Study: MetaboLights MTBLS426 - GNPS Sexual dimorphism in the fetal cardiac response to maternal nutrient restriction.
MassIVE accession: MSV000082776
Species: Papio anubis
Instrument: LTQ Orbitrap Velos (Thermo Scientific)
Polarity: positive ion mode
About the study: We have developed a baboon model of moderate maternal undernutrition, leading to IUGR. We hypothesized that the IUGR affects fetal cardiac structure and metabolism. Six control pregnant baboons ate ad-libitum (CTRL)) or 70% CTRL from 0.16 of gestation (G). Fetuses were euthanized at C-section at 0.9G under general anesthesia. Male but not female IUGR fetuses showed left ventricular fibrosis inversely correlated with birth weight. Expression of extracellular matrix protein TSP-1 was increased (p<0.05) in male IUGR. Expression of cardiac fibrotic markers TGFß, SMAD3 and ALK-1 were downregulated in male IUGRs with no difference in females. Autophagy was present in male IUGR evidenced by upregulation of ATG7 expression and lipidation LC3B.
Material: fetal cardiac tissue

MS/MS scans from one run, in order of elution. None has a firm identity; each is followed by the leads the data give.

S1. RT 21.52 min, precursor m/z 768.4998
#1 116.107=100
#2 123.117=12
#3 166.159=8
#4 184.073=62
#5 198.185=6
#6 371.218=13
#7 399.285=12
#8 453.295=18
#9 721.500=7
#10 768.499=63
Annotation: Small ions: 166.159 C11H20N+, 123.117 C9H15+. No confident formula. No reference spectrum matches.

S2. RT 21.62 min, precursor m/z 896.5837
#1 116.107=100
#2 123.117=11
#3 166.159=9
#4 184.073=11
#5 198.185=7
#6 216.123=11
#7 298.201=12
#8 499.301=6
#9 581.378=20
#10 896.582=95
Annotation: Small ions: 166.159 C11H20N+, 123.117 C9H15+. No confident formula. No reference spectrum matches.

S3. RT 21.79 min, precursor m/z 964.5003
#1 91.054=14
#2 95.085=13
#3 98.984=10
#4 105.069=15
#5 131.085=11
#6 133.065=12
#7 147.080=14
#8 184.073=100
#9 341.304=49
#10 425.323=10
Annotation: Small ions: 131.085 C10H11+, 105.069 C8H9+, 95.085 C7H11+, 91.054 C7H7+. No confident formula. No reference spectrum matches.
